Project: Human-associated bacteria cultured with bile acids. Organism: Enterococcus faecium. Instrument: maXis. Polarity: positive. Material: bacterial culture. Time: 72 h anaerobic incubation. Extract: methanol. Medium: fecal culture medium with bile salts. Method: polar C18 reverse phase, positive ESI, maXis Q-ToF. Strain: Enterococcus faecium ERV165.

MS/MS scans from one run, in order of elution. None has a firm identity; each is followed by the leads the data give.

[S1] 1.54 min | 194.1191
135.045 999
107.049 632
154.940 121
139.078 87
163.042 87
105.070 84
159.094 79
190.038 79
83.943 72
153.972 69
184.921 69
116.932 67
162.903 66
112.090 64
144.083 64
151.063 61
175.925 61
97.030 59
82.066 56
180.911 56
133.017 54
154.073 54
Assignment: Precursor loses C3H9N to 135.045. Small ions: 105.070 C8H9+, 82.066 C5H8N+.

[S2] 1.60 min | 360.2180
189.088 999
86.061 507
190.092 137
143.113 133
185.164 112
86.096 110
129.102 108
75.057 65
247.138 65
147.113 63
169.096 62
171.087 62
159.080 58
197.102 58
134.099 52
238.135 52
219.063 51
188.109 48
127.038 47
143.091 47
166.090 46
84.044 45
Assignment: Ion formula probably C21H30NO4+. A better scan would help confirm this. Much of the strong signal is not assigned to this ion.

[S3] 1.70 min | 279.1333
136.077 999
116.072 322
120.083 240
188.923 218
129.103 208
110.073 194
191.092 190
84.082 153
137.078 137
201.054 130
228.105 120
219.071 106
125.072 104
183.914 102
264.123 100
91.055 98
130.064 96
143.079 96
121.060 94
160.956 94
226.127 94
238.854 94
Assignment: The ion is C14H19N2O4+. A better scan would help confirm this.

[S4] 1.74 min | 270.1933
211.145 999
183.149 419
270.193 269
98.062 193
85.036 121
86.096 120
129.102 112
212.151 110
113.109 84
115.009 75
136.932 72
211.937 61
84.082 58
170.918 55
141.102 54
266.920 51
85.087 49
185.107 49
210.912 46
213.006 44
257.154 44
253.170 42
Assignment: Tentatively cyclo(L-Leu-Arg), CC(C)CC1NC(=O)C(CCCNC(=N)N)NC1=O or a related isomer (C12H23N5O2, [M+H]+).
Ranked candidates for C12H23N5O2 [M+H]+: 0.40 cyclo(L-Leu-Arg), CC(C)CC1NC(=O)C(CCCNC(=N)N)NC1=O; 0.06 CCC(C)C1NC(=O)C(CCCNC(=N)N)NC1=O (in silico); 0.54 not listed
Annotated peaks: 84.082 C5H10N+; 86.096 C5H12N+; 113.109 C6H13N2+; 129.102 C6H13N2O+; 141.102 C7H13N2O+; 183.149 C10H19N2O+ (C2H5N3O lost); 211.145 C11H19N2O2+ (CH5N3 lost); 270.193 C12H24N5O2+ (precursor)

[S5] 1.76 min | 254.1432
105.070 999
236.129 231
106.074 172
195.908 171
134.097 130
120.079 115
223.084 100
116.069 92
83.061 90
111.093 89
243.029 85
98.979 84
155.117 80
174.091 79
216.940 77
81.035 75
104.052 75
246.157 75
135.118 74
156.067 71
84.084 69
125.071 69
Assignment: Small ions: 135.118 C10H15+, 134.097 C9H12N+, 105.070 C8H9+, 83.061 C4H7N2+. Tentative formulas, best first: C11H20N5S+ (score 0.10, explains 32%).

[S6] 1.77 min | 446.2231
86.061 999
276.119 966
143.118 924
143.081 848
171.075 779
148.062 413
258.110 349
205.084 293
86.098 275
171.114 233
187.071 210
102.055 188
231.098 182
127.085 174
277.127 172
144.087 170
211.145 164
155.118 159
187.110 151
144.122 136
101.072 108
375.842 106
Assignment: Ion C18H32N5O8+, likely [M+H]+ of C18H31N5O8; structure open.
Annotated peaks: 86.061 C4H8NO+; 101.072 C4H9N2O+; 102.055 C4H8NO2+; 143.081 C6H11N2O2+; 143.118 C7H15N2O+; 155.118 C8H15N2O+; 171.075 C5H9N5O2+•; 171.114 C8H15N2O2+; 187.071 C7H11N2O4+; 187.110 C11H13N3+•; 205.084 C10H11N3O2+•; 211.145 C11H19N2O2+; 231.098 C9H15N2O5+; 258.110 C10H16N3O5+; 276.119 C10H18N3O6+

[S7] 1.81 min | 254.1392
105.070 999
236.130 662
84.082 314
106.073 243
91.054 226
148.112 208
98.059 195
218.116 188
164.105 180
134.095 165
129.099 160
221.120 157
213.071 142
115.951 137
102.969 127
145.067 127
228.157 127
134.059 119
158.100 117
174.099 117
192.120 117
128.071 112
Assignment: Ion formula probably C13H20NO4+.
Annotated peaks: 84.082 C5H10N+; 91.054 C7H7+; 105.070 C8H9+; 128.071 C6H10NO2+; 148.112 C10H14N+; 236.130 C13H18NO3+ (H2O lost)

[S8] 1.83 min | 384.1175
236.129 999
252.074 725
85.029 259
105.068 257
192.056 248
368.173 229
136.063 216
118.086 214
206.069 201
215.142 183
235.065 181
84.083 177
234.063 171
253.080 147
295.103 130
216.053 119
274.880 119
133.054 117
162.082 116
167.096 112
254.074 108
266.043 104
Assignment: Tentatively S-N6-succinyladenosine, O=C(O)CC(Nc1ncnc2c1ncn2C1OC(CO)C(O)C1O)C(=O)O or a related isomer (C14H17N5O8, [M+H]+). A better scan would help confirm this.
Ranked candidates for C14H17N5O8 [M+H]+: 0.37 S-N6-succinyladenosine, O=C(O)CC(Nc1ncnc2c1ncn2C1OC(CO)C(O)C1O)C(=O)O; 0.63 not listed
Annotated peaks: 85.029 C4H5O2+; 118.086 C5H12NO2+; 136.063 C5H6N5+; 206.069 C8H8N5O2+; 216.053 C9H6N5O2+; 252.074 C9H10N5O4+; 254.074 C5H12N5O7+

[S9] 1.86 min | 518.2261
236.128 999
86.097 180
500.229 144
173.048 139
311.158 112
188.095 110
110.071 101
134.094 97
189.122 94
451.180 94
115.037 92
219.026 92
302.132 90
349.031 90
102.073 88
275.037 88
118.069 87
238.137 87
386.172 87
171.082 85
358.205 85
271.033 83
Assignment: Small ions: 110.071 C5H8N3+, 86.097 C5H12N+. Possible markers: 86.097 (leucine or isoleucine immonium).

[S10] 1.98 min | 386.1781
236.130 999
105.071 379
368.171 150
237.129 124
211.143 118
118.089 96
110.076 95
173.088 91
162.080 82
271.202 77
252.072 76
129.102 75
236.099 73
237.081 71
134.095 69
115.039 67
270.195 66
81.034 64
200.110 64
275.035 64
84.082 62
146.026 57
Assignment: Small ions: 115.039 C5H7O3+, 105.071 C8H9+, 84.082 C5H10N+.

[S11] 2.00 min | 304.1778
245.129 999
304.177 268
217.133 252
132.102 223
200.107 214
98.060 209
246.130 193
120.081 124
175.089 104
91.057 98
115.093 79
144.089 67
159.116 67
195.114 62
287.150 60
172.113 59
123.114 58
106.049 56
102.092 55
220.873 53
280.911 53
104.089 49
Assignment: [M+H]+ of C15H21N5O2; probably N=C(N)NCCCC1NC(=O)C(Cc2ccccc2)NC1=O or a near isomer.
Ranked candidates for C15H21N5O2 [M+H]+: 0.70 N=C(N)NCCCC1NC(=O)C(Cc2ccccc2)NC1=O; 0.30 not listed
Annotated peaks: 98.060 C5H8NO+; 102.092 C5H12NO+; 120.081 C8H10N+; 132.102 C6H14NO2+; 172.113 C12H14N+; 195.114 C10H15N2O2+; 200.107 C11H12N4+•; 217.133 C11H15N5+•; 245.129 C14H17N2O2+ (CH5N3 lost); 304.177 C15H22N5O2+ (precursor)

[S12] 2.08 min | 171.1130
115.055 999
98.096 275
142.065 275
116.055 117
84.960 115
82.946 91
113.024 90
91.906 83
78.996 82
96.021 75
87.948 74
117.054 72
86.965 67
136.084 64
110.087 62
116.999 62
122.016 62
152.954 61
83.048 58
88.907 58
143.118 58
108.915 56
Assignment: Ion formula probably C8H15N2O2+. Much of the strong signal is not assigned to this ion.

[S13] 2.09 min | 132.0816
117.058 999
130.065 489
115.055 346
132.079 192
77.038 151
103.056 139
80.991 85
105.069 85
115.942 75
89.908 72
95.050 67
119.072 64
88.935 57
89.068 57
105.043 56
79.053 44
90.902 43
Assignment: The ion is C9H10N+. A better scan would help confirm this.
Annotated peaks: 77.038 C6H5+ (C3H5N lost); 105.069 C8H9+ (HCN lost); 115.055 C9H7+ (NH3 lost); 117.058 C8H7N+•

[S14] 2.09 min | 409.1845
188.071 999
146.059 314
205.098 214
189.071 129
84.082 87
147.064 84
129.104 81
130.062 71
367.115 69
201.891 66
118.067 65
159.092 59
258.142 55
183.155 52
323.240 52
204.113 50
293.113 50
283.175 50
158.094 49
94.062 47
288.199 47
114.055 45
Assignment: Ion C22H25N4O4+, likely [M+H]+ of C22H24N4O4; structure open. A better scan would help confirm this.
Annotated peaks: 84.082 C5H10N+; 114.055 C5H8NO2+; 130.062 C4H8N3O2+; 146.059 C7H6N4+•; 158.094 C6H12N3O2+; 159.092 C10H11N2+; 188.071 C11H10NO2+; 189.071 C15H9+; 205.098 C11H13N2O2+

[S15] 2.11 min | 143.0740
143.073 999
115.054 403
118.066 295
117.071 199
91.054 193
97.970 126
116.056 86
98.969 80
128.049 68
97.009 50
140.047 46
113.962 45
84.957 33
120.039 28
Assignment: Small ions: 115.054 C9H7+.

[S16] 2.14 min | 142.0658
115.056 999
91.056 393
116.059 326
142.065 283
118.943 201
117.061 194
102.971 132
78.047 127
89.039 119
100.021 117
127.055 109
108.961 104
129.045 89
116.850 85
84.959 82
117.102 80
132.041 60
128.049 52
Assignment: Ion formula probably C10H8N+. A better scan would help confirm this. Much of the strong signal is not assigned to this ion.

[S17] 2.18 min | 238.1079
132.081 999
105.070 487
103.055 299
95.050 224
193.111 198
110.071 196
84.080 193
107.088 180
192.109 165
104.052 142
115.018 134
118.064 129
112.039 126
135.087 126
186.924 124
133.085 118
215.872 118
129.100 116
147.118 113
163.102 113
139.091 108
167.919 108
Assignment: Ion formula probably C12H16NO4+.
Annotated peaks: 95.050 C6H7O+; 103.055 C8H7+; 105.070 C8H9+; 112.039 C5H6NO2+; 132.081 C9H10N+; 147.118 C11H15+ (CHNO4 lost); 193.111 C11H15NO2+•

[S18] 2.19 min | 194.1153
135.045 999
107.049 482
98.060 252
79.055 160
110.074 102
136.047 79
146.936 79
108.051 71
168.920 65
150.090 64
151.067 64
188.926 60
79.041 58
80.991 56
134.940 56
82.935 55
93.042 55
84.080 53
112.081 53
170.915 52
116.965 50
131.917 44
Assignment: Small ions: 84.080 C5H10N+.

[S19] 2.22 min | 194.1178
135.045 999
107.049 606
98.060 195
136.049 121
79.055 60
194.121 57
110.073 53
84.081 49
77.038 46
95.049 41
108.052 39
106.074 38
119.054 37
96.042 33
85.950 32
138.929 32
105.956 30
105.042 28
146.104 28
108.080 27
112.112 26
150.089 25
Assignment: Ion C11H16NO2+, likely [M+H]+ of C11H15NO2; structure open.
Annotated peaks: 79.055 C6H7+; 84.081 C5H10N+; 95.049 C6H7O+ (C5H9NO lost); 98.060 C5H8NO+ (C6H8O lost); 107.049 C7H7O+ (C4H9NO lost); 135.045 C8H7O2+ (C3H9N lost); 194.121 C11H16NO2+ (precursor)

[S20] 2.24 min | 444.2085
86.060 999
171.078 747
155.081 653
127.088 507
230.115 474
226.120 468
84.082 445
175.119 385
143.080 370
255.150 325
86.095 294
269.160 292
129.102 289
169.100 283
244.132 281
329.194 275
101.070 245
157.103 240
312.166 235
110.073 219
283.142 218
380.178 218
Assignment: Precursor loses C5H8O4 to 312.166. Small ions: 127.088 C6H11N2O+, 86.060 C4H8NO+, 84.082 C5H10N+. Possible markers: 84.082 (lysine or pipecolate immonium).

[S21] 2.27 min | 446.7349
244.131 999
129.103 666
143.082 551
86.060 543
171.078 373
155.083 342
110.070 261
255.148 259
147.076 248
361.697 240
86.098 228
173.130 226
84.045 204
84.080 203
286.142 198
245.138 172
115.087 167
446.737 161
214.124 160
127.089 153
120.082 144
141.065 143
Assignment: Small ions: 129.103 C6H13N2O+, 115.087 C5H11N2O+, 86.098 C5H12N+, 86.060 C4H8NO+, 84.045 C4H6NO+. Possible markers: 86.098 (leucine or isoleucine immonium), 84.045 (glutamate or glutamine fragment).

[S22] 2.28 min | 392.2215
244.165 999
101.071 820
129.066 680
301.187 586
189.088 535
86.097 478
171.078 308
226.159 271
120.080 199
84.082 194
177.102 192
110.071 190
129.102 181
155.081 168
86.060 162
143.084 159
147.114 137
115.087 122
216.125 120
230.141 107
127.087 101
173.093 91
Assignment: Small ions: 173.093 C7H13N2O3+, 147.114 C6H15N2O2+, 129.066 C5H9N2O2+, 120.080 C8H10N+, 115.087 C5H11N2O+, 110.071 C5H8N3+, 101.071 C4H9N2O+, 86.097 C5H12N+, 86.060 C4H8NO+, 84.082 C5H10N+. Possible markers: 120.080 (phenylalanine immonium), 110.071 (histidine immonium), 86.097 (leucine or isoleucine immonium). Tentative formulas, best first: C17H34N3O5S+ (score 0.14, explains 86%).
